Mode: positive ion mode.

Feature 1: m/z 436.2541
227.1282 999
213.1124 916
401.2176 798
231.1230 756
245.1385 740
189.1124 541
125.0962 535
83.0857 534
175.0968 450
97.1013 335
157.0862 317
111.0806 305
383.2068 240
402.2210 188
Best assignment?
Best ion formula, uncertain: C20H38NO9+. Eluted at 171 s.
Peak assignments: 401.2176 C20H33O8+ | 383.2068 C20H31O7+ | 245.1385 C12H21O5+ | 231.1230 C11H19O5+ | 227.1282 C12H19O4+ | 213.1124 C11H17O4+ | 189.1124 C9H17O4+ | 175.0968 C8H15O4+ | 157.0862 C8H13O3+ | 111.0806 C7H11O+ | 97.1013 C7H13+ | 83.0857 C6H11+

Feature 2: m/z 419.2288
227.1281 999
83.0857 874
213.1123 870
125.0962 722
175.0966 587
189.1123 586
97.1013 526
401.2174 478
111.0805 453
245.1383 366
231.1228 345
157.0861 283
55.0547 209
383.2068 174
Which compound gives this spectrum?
Best ion formula, uncertain: C20H35O9+. Eluted at 172 s.
Peak assignments: 401.2174 C20H33O8+ | 383.2068 C20H31O7+ | 245.1383 C12H21O5+ | 231.1228 C11H19O5+ | 227.1281 C12H19O4+ | 213.1123 C11H17O4+ | 189.1123 C9H17O4+ | 175.0966 C8H15O4+ | 157.0861 C8H13O3+ | 111.0805 C7H11O+ | 97.1013 C7H13+ | 83.0857 C6H11+ | 55.0547 C4H7+

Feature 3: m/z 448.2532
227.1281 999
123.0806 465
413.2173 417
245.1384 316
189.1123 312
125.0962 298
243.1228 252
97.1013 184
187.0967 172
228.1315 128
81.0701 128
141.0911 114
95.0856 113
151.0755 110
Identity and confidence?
Best ion formula, uncertain: C21H38NO9+. Eluted at 172 s.
Peak assignments: 413.2173 C21H33O8+ | 245.1384 C12H21O5+ | 243.1228 C12H19O5+ | 227.1281 C12H19O4+ | 189.1123 C9H17O4+ | 187.0967 C9H15O4+ | 151.0755 C9H11O2+ | 141.0911 C8H13O2+ | 97.1013 C7H13+ | 95.0856 C7H11+ | 81.0701 C6H9+

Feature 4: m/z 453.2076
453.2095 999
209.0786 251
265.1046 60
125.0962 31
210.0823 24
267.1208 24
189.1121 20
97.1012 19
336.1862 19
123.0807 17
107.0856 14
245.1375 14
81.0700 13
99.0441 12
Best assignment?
C21H34NaO9+; most likely C21H34O9 as [M+Na]+. No structure assigned. Eluted at 172 s.
Peak assignments: 453.2095 C21H34NaO9+ precursor | 267.1208 C12H20NaO5+ | 265.1046 C12H18NaO5+ | 209.0786 C9H14NaO4+ | 189.1121 C9H17O4+ | 107.0856 C8H11+ | 99.0441 C5H7O2+ | 97.1012 C7H13+ | 81.0700 C6H9+

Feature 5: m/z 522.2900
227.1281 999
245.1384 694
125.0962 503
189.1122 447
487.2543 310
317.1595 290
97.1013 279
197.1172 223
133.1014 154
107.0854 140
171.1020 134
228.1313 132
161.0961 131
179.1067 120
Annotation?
Best ion formula, uncertain: C24H44NO11+. Eluted at 173 s.
Peak assignments: 487.2543 C24H39O10+ | 317.1595 C15H25O7+ | 245.1384 C12H21O5+ | 227.1281 C12H19O4+ | 197.1172 C11H17O3+ | 189.1122 C9H17O4+ | 179.1067 C11H15O2+ | 171.1020 C9H15O3+ | 161.0961 C11H13O+ | 133.1014 C10H13+ | 107.0854 C8H11+ | 97.1013 C7H13+

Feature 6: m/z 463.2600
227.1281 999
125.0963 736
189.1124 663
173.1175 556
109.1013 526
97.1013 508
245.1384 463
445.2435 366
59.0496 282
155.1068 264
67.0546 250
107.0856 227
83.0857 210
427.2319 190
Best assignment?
Low-mass fragments fit 109.1013 C8H13+, 107.0856 C8H11+, 97.1013 C7H13+, 83.0857 C6H11+, 67.0546 C5H7+, 59.0496 C3H7O+. No confident formula. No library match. Eluted at 173 s.

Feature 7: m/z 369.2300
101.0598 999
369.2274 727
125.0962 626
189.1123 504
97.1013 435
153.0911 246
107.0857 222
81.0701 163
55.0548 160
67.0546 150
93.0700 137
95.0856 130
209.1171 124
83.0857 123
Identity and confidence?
Best ion formula, uncertain: C20H33O6+. Eluted at 173 s.
Peak assignments: 369.2274 C20H33O6+ precursor | 209.1171 C12H17O3+ | 189.1123 C9H17O4+ | 153.0911 C9H13O2+ | 107.0857 C8H11+ | 101.0598 C5H9O2+ | 97.1013 C7H13+ | 95.0856 C7H11+ | 93.0700 C7H9+ | 83.0857 C6H11+ | 81.0701 C6H9+ | 67.0546 C5H7+ | 55.0548 C4H7+

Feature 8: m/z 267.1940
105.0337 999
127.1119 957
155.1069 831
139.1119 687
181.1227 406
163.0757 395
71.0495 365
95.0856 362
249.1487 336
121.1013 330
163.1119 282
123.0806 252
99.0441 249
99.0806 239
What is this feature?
C16H27O3+; most likely C16H26O3 as [M+H]+. No structure assigned. Eluted at 173 s.
Peak assignments: 181.1227 C11H17O2+ | 163.1119 C11H15O+ | 155.1069 C9H15O2+ | 139.1119 C9H15O+ | 127.1119 C8H15O+ | 121.1013 C9H13+ | 105.0337 C7H5O+ | 99.0806 C6H11O+ | 99.0441 C5H7O2+ | 95.0856 C7H11+ | 71.0495 C4H7O+

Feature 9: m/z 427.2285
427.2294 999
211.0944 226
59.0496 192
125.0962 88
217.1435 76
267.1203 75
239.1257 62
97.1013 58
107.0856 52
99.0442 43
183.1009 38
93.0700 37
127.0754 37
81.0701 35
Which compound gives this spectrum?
Best ion formula, uncertain: C20H36NaO8+. Eluted at 174 s.
Peak assignments: 427.2294 C20H36NaO8+ precursor | 267.1203 C12H20NaO5+ | 239.1257 C11H20NaO4+ | 217.1435 C11H21O4+ | 211.0944 C9H16NaO4+ | 183.1009 C10H15O3+ | 127.0754 C7H11O2+ | 107.0856 C8H11+ | 99.0442 C5H7O2+ | 97.1013 C7H13+ | 93.0700 C7H9+ | 81.0701 C6H9+ | 59.0496 C3H7O+

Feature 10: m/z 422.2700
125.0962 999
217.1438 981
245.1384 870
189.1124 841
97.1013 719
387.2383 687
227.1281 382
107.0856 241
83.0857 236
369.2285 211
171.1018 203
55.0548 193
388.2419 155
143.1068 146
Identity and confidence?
Low-mass fragments fit 107.0856 C8H11+, 97.1013 C7H13+, 83.0857 C6H11+, 55.0548 C4H7+. No confident formula. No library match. Eluted at 174 s.

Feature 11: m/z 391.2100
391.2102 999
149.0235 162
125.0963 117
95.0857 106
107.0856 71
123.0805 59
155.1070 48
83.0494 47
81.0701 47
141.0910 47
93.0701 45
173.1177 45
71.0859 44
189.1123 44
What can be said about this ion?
Best ion formula, uncertain: C20H32NaO6+. This scan alone may not settle the call. Eluted at 174 s.
Peak assignments: 391.2102 C20H32NaO6+ precursor | 189.1123 C9H17O4+ | 173.1177 C9H17O3+ | 155.1070 C9H15O2+ | 149.0235 C8H5O3+ | 141.0910 C8H13O2+ | 107.0856 C8H11+ | 95.0857 C7H11+ | 93.0701 C7H9+ | 83.0494 C5H7O+ | 81.0701 C6H9+ | 71.0859 C5H11+

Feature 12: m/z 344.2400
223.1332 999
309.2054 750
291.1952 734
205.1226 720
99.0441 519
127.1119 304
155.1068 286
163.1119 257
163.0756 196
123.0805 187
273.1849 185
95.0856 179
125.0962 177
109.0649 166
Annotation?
Low-mass fragments fit 95.0856 C7H11+. No confident formula. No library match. Eluted at 174 s.

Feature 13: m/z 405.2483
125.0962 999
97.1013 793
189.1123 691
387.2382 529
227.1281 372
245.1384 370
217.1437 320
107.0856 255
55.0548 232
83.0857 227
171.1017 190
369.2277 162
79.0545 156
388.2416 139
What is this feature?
Best ion formula, uncertain: C20H37O8+. Eluted at 175 s.
Peak assignments: 387.2382 C20H35O7+ | 369.2277 C20H33O6+ | 245.1384 C12H21O5+ | 227.1281 C12H19O4+ | 217.1437 C11H21O4+ | 189.1123 C9H17O4+ | 171.1017 C9H15O3+ | 107.0856 C8H11+ | 97.1013 C7H13+ | 83.0857 C6H11+ | 79.0545 C6H7+ | 55.0548 C4H7+

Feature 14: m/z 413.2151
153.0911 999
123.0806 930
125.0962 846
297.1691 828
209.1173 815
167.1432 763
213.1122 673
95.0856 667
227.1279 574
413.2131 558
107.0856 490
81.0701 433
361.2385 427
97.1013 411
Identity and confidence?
Best ion formula, uncertain: C19H34NaO8+. This scan alone may not settle the call. Eluted at 175 s.
Peak assignments: 413.2131 C19H34NaO8+ precursor | 227.1279 C12H19O4+ | 213.1122 C11H17O4+ | 209.1173 C12H17O3+ | 167.1432 C11H19O+ | 153.0911 C9H13O2+ | 107.0856 C8H11+ | 97.1013 C7H13+ | 95.0856 C7H11+ | 81.0701 C6H9+

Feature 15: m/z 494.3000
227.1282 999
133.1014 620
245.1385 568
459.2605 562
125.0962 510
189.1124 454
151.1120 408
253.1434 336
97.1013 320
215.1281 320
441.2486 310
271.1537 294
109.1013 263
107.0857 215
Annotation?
Best ion formula, uncertain: C23H44NO10+. This ion alone may not settle the call. Eluted at 175 s.
Peak assignments: 459.2605 C23H39O9+ | 441.2486 C23H37O8+ | 271.1537 C14H23O5+ | 253.1434 C14H21O4+ | 245.1385 C12H21O5+ | 227.1282 C12H19O4+ | 215.1281 C11H19O4+ | 189.1124 C9H17O4+ | 151.1120 C10H15O+ | 133.1014 C10H13+ | 109.1013 C8H13+ | 107.0857 C8H11+ | 97.1013 C7H13+

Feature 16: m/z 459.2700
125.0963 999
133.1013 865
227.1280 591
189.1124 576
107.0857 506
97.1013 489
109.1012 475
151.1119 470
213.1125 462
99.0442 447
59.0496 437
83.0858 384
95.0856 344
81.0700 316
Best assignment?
C22H39N2O8+; most likely C22H38N2O8 as [M+H]+. No structure assigned. This scan alone may not settle the call. Eluted at 176 s.
Peak assignments: 227.1280 C12H19O4+ | 213.1125 C11H17O4+ | 189.1124 C9H17O4+ | 151.1119 C10H15O+ | 133.1013 C10H13+ | 109.1012 C8H13+ | 107.0857 C8H11+ | 99.0442 C5H7O2+ | 97.1013 C7H13+ | 95.0856 C7H11+ | 83.0858 C6H11+ | 81.0700 C6H9+ | 59.0496 C3H7O+

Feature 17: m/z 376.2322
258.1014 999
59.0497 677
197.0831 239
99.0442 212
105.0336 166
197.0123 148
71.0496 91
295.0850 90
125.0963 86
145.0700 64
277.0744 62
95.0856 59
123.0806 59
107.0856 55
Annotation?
Best ion formula, uncertain: C18H34NO7+. This scan alone may not settle the call. Eluted at 176 s.
Peak assignments: 197.0831 C13H11NO+• | 107.0856 C8H11+ | 105.0336 C7H5O+ | 99.0442 C5H7O2+ | 95.0856 C7H11+ | 71.0496 C4H7O+ | 59.0497 C3H7O+

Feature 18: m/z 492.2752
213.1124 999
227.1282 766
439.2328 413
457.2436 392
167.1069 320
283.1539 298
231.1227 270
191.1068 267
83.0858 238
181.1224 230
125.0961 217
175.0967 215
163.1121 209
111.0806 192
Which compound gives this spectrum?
Low-mass fragments fit 83.0858 C6H11+. Ranked ion formulas (unconfirmed): C27H42NO5S+ 0.12. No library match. Eluted at 176 s.

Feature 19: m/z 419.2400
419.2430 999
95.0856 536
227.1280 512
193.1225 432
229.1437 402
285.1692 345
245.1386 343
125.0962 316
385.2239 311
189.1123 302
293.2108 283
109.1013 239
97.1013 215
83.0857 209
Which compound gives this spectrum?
Low-mass fragments fit 109.1013 C8H13+, 97.1013 C7H13+, 95.0856 C7H11+, 83.0857 C6H11+. Ranked ion formulas (unconfirmed): C19H35N2O8+ 0.14. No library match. Eluted at 177 s.

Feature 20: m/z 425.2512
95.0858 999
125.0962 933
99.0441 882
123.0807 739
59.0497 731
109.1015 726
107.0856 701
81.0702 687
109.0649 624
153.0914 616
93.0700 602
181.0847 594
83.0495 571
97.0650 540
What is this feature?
C21H38NaO7+; most likely C21H38O7 as [M+Na]+. No structure assigned. This ion alone may not settle the call. Eluted at 178 s.
Peak assignments: 181.0847 C8H14NaO3+ | 153.0914 C9H13O2+ | 109.1015 C8H13+ | 109.0649 C7H9O+ | 107.0856 C8H11+ | 99.0441 C5H7O2+ | 97.0650 C6H9O+ | 95.0858 C7H11+ | 93.0700 C7H9+ | 83.0495 C5H7O+ | 81.0702 C6H9+ | 59.0497 C3H7O+

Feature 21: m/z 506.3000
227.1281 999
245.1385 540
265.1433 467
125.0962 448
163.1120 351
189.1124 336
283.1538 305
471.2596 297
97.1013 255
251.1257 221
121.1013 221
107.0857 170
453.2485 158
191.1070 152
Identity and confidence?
Best ion formula, uncertain: C24H44NO10+. Eluted at 178 s.
Peak assignments: 471.2596 C24H39O9+ | 453.2485 C24H37O8+ | 283.1538 C15H23O5+ | 265.1433 C15H21O4+ | 245.1385 C12H21O5+ | 227.1281 C12H19O4+ | 191.1070 C12H15O2+ | 189.1124 C9H17O4+ | 163.1120 C11H15O+ | 121.1013 C9H13+ | 107.0857 C8H11+ | 97.1013 C7H13+

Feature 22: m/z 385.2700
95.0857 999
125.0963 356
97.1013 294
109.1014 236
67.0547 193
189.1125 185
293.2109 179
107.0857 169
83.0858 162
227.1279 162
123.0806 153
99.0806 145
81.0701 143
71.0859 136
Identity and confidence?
Best ion formula, uncertain: C20H37N2O5+. This ion alone may not settle the call. Eluted at 178 s.
Peak assignments: 293.2109 C18H29O3+ | 227.1279 C12H19O4+ | 189.1125 C9H17O4+ | 109.1014 C8H13+ | 107.0857 C8H11+ | 99.0806 C6H11O+ | 97.1013 C7H13+ | 95.0857 C7H11+ | 83.0858 C6H11+ | 81.0701 C6H9+ | 71.0859 C5H11+ | 67.0547 C5H7+

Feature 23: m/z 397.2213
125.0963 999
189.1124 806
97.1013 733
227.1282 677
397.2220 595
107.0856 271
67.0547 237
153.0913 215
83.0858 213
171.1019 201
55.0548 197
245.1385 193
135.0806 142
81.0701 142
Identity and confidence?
Ranked ion formulas (unconfirmed): C21H33O7+ 0.50. Assuming C21H33O7+: assigned ions: 245.1385 C12H21O5+, 227.1282 C12H19O4+, 189.1124 C9H17O4+, 171.1019 C9H15O3+, 153.0913 C9H13O2+, 135.0806 C9H11O+, 107.0856 C8H11+, 97.1013 C7H13+, 83.0858 C6H11+, 81.0701 C6H9+, 67.0547 C5H7+, 55.0548 C4H7+. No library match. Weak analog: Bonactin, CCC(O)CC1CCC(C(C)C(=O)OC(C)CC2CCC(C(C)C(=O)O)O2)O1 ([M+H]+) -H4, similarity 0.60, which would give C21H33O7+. Eluted at 179 s.

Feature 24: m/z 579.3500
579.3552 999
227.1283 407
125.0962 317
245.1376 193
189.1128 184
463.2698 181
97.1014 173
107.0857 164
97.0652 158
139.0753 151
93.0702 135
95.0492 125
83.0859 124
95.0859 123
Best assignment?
Low-mass fragments fit 107.0857 C8H11+, 97.1014 C7H13+, 95.0859 C7H11+, 93.0702 C7H9+, 83.0859 C6H11+. No confident formula. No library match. Eluted at 179 s.

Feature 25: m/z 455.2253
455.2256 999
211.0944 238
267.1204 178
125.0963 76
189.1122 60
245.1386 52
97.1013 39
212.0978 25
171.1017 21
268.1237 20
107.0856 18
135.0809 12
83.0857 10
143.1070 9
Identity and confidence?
Best ion formula, uncertain: C21H36NaO9+. Eluted at 180 s.
Peak assignments: 455.2256 C21H36NaO9+ precursor | 267.1204 C12H20NaO5+ | 245.1386 C12H21O5+ | 211.0944 C9H16NaO4+ | 189.1122 C9H17O4+ | 171.1017 C9H15O3+ | 135.0809 C9H11O+ | 107.0856 C8H11+ | 97.1013 C7H13+ | 83.0857 C6H11+

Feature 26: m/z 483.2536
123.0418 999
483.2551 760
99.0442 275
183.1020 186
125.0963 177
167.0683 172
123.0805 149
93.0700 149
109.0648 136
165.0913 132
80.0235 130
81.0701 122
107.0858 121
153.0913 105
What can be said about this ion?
Low-mass fragments fit 107.0858 C8H11+, 93.0700 C7H9+, 81.0701 C6H9+, 80.0235 C3H2N3+. Ranked ion formulas (unconfirmed): C21H35N6O7+ 0.09. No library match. Eluted at 180 s.

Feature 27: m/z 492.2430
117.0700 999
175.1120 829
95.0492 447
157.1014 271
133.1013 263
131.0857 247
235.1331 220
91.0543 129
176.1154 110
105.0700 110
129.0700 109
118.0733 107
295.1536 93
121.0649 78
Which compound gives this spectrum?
C22H38NO11+; most likely C22H34O11 as [M+NH4]+. No structure assigned. Eluted at 180 s.
Peak assignments: 295.1536 C16H23O5+ | 235.1331 C14H19O3+ | 175.1120 C12H15O+ | 157.1014 C12H13+ | 133.1013 C10H13+ | 131.0857 C10H11+ | 129.0700 C10H9+ | 121.0649 C8H9O+ | 117.0700 C9H9+ | 105.0700 C8H9+ | 95.0492 C6H7O+ | 91.0543 C7H7+

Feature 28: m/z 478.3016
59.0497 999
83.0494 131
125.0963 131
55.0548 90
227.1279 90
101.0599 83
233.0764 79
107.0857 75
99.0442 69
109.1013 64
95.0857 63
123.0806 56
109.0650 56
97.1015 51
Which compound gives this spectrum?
C23H44NO9+; most likely C23H40O9 as [M+NH4]+. No structure assigned. Eluted at 180 s.
Peak assignments: 227.1279 C12H19O4+ | 109.1013 C8H13+ | 109.0650 C7H9O+ | 107.0857 C8H11+ | 101.0599 C5H9O2+ | 99.0442 C5H7O2+ | 97.1015 C7H13+ | 95.0857 C7H11+ | 83.0494 C5H7O+ | 59.0497 C3H7O+ | 55.0548 C4H7+

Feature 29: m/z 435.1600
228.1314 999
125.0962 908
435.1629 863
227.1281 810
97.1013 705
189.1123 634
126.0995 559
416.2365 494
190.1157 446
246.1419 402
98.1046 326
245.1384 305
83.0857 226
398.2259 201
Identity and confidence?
Low-mass fragments fit 97.1013 C7H13+, 83.0857 C6H11+. No confident formula. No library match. Eluted at 181 s.

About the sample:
Source: Homo sapiens
Acquired on: Q Exactive
Method: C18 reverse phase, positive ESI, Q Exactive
Extract: ethanol-water (9:1)
Material: arm skin swab
Time: day 3
